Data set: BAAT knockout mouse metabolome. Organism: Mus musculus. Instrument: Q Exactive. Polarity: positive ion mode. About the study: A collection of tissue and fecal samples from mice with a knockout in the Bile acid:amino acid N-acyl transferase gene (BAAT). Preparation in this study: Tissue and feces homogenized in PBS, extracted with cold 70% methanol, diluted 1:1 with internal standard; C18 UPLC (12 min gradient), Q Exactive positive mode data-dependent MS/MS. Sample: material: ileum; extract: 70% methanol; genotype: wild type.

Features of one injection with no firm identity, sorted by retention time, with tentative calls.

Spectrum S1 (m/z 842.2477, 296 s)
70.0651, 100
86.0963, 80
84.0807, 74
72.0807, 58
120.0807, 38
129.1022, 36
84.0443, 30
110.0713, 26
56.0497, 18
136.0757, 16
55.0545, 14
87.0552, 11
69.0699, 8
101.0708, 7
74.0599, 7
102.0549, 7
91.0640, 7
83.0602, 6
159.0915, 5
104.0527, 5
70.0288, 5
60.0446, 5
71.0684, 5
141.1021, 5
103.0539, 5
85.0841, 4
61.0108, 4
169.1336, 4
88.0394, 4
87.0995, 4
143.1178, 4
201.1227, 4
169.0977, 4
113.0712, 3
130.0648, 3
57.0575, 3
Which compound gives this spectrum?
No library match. Formula: undetermined. Low-mass fragments fit 86.0963 C5H12N+, 84.0807 C5H10N+, 70.0651 C4H8N+. Often a marker: 86.0963 (leucine or isoleucine immonium), 84.0807 (lysine or pipecolate immonium), 70.0651 (proline immonium); isomers are possible.

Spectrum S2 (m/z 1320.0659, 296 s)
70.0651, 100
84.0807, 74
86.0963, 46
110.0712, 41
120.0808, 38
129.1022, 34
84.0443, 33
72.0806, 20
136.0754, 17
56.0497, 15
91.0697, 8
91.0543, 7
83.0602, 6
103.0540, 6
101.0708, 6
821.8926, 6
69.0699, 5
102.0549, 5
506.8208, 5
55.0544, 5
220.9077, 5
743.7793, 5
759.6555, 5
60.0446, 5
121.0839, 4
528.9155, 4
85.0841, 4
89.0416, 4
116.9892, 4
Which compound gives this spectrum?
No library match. Formula: undetermined. Low-mass fragments fit 86.0963 C5H12N+, 84.0807 C5H10N+, 70.0651 C4H8N+. Often a marker: 86.0963 (leucine or isoleucine immonium), 84.0807 (lysine or pipecolate immonium), 70.0651 (proline immonium); isomers are possible.

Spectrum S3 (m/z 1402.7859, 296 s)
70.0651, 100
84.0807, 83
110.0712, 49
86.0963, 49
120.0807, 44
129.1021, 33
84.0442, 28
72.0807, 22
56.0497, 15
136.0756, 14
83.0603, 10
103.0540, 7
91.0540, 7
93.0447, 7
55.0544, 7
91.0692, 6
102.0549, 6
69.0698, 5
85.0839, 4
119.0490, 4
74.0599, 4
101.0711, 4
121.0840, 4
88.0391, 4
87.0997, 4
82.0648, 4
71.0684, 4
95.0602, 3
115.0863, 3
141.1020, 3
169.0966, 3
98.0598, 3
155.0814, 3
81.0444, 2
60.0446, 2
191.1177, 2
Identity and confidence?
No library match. Formula: undetermined. Low-mass fragments fit 110.0712 C5H8N3+, 84.0807 C5H10N+, 70.0651 C4H8N+. Often a marker: 110.0712 (histidine immonium), 84.0807 (lysine or pipecolate immonium), 70.0651 (proline immonium); isomers are possible.

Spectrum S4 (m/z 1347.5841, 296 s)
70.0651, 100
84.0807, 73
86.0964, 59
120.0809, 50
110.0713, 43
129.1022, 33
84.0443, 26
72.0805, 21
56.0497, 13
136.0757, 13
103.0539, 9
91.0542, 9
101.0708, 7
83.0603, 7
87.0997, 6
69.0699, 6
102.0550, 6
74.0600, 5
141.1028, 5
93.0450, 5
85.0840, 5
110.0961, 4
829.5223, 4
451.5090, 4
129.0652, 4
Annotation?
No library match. Formula: undetermined. Low-mass fragments fit 86.0964 C5H12N+, 84.0807 C5H10N+, 70.0651 C4H8N+. Often a marker: 86.0964 (leucine or isoleucine immonium), 84.0807 (lysine or pipecolate immonium), 70.0651 (proline immonium); isomers are possible.

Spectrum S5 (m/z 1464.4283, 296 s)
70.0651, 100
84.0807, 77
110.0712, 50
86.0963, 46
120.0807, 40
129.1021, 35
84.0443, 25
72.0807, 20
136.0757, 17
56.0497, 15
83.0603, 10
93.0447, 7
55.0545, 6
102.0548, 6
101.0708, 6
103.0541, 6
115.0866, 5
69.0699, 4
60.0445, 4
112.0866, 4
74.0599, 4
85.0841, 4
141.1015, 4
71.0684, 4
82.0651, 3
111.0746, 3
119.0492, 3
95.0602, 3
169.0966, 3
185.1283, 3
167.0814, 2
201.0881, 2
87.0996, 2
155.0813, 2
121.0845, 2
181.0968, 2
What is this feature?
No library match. Formula: undetermined. Low-mass fragments fit 110.0712 C5H8N3+, 84.0807 C5H10N+, 70.0651 C4H8N+. Often a marker: 110.0712 (histidine immonium), 84.0807 (lysine or pipecolate immonium), 70.0651 (proline immonium); isomers are possible.

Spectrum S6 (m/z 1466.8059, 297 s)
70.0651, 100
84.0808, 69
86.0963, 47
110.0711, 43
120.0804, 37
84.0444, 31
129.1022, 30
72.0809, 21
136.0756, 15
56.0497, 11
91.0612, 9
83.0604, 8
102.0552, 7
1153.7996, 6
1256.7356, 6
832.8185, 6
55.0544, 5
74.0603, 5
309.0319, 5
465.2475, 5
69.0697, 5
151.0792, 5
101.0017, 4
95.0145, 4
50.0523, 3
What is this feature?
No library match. Formula: undetermined. Low-mass fragments fit 86.0963 C5H12N+, 84.0808 C5H10N+, 70.0651 C4H8N+. Often a marker: 86.0963 (leucine or isoleucine immonium), 84.0808 (lysine or pipecolate immonium), 70.0651 (proline immonium); isomers are possible.

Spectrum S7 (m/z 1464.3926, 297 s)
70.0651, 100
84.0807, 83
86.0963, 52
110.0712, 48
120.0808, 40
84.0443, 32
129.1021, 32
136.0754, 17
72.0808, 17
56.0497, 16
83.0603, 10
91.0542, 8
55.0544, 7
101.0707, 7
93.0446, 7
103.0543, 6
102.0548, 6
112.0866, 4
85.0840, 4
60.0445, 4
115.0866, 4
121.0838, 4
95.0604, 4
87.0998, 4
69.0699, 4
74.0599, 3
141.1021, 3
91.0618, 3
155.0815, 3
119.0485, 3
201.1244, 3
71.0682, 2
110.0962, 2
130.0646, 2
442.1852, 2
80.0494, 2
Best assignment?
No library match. Formula: undetermined. Low-mass fragments fit 86.0963 C5H12N+, 84.0807 C5H10N+, 70.0651 C4H8N+. Often a marker: 86.0963 (leucine or isoleucine immonium), 84.0807 (lysine or pipecolate immonium), 70.0651 (proline immonium); isomers are possible.

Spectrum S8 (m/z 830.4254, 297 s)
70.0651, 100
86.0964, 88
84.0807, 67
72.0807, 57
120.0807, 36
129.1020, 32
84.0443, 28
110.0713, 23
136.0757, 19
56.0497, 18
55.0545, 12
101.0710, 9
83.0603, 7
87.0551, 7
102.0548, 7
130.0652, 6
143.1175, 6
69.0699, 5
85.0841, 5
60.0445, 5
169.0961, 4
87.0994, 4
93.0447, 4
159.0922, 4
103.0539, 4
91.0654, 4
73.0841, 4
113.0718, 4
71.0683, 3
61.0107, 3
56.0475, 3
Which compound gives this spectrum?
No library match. Formula: undetermined. Low-mass fragments fit 86.0964 C5H12N+, 84.0807 C5H10N+, 70.0651 C4H8N+. Often a marker: 86.0964 (leucine or isoleucine immonium), 84.0807 (lysine or pipecolate immonium), 70.0651 (proline immonium); isomers are possible.

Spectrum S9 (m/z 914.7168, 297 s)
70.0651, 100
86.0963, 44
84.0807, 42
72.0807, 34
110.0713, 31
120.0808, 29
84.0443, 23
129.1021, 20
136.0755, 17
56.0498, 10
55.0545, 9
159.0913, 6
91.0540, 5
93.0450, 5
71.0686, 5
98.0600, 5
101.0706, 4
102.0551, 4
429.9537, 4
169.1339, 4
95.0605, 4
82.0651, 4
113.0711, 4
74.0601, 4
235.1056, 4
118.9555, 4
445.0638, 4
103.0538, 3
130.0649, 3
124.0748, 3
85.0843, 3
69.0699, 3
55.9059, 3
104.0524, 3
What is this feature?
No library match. Formula: undetermined. Low-mass fragments fit 86.0963 C5H12N+, 84.0807 C5H10N+, 70.0651 C4H8N+. Often a marker: 86.0963 (leucine or isoleucine immonium), 84.0807 (lysine or pipecolate immonium), 70.0651 (proline immonium); isomers are possible.

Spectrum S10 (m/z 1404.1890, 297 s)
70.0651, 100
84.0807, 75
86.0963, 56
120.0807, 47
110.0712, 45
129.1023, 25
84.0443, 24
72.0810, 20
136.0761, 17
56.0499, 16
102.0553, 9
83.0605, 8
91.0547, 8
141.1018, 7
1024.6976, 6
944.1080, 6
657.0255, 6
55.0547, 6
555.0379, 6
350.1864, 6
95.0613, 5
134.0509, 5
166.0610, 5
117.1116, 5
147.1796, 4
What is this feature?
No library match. Formula: undetermined. Low-mass fragments fit 86.0963 C5H12N+, 84.0807 C5H10N+, 70.0651 C4H8N+. Often a marker: 86.0963 (leucine or isoleucine immonium), 84.0807 (lysine or pipecolate immonium), 70.0651 (proline immonium); isomers are possible.

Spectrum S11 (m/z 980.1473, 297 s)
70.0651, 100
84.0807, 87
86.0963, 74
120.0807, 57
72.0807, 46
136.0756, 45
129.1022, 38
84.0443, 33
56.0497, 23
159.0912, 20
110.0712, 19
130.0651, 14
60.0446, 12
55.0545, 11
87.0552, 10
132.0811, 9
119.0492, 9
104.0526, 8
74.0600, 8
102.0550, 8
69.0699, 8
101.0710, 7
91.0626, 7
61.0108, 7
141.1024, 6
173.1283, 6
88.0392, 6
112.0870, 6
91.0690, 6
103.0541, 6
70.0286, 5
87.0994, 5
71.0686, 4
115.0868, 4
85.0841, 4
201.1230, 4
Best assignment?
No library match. Formula: undetermined. Low-mass fragments fit 86.0963 C5H12N+, 84.0807 C5H10N+, 70.0651 C4H8N+. Often a marker: 86.0963 (leucine or isoleucine immonium), 84.0807 (lysine or pipecolate immonium), 70.0651 (proline immonium); isomers are possible.

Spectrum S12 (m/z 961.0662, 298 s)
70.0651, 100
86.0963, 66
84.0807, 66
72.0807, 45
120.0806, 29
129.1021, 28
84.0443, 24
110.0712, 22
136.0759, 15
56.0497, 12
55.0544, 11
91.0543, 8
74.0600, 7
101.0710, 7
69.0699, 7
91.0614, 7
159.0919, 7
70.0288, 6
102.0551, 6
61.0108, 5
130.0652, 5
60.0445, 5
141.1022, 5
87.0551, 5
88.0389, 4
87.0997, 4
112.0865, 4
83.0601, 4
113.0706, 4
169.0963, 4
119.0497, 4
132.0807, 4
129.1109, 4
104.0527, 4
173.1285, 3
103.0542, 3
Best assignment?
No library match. Formula: undetermined. Low-mass fragments fit 86.0963 C5H12N+, 84.0807 C5H10N+, 70.0651 C4H8N+. Often a marker: 86.0963 (leucine or isoleucine immonium), 84.0807 (lysine or pipecolate immonium), 70.0651 (proline immonium); isomers are possible.

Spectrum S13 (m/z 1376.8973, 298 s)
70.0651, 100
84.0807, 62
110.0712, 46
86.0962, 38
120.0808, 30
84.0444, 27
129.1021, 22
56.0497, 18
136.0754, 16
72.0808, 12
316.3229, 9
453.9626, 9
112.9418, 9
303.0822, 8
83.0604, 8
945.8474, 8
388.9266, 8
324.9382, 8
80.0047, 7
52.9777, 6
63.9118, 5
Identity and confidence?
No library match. Formula: undetermined. Low-mass fragments fit 110.0712 C5H8N3+, 84.0807 C5H10N+, 70.0651 C4H8N+. Often a marker: 110.0712 (histidine immonium), 84.0807 (lysine or pipecolate immonium), 70.0651 (proline immonium); isomers are possible.

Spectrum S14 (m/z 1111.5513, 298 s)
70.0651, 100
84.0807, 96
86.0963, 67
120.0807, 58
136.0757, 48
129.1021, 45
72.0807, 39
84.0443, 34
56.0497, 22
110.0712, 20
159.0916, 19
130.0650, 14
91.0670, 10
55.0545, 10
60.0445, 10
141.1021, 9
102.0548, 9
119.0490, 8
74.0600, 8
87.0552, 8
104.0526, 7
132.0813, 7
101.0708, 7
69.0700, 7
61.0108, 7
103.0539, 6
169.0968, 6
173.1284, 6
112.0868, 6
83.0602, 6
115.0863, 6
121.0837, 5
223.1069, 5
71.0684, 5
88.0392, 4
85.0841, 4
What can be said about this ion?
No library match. Formula: undetermined. Low-mass fragments fit 86.0963 C5H12N+, 84.0807 C5H10N+, 70.0651 C4H8N+. Often a marker: 86.0963 (leucine or isoleucine immonium), 84.0807 (lysine or pipecolate immonium), 70.0651 (proline immonium); isomers are possible.

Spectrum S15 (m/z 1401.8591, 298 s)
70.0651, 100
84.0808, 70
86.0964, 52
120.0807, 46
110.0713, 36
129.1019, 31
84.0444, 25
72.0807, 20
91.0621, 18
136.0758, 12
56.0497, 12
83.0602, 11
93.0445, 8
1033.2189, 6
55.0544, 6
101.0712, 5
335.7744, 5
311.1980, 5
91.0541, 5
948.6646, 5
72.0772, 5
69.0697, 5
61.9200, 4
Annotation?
Tentative composition C72H114N13O15+. The selected precursor is its M+1 isotope peak. (p = 0.81)

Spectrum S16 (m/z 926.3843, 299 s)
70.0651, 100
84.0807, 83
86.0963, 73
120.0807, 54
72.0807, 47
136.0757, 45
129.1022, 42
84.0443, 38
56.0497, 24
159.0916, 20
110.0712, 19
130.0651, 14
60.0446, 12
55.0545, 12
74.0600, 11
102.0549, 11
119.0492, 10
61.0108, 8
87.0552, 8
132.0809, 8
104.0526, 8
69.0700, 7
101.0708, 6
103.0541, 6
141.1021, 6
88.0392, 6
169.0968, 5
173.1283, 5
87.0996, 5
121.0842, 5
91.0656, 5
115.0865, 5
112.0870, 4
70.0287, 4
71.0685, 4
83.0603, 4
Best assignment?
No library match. Formula: undetermined. Low-mass fragments fit 86.0963 C5H12N+, 84.0807 C5H10N+, 70.0651 C4H8N+. Often a marker: 86.0963 (leucine or isoleucine immonium), 84.0807 (lysine or pipecolate immonium), 70.0651 (proline immonium); isomers are possible.
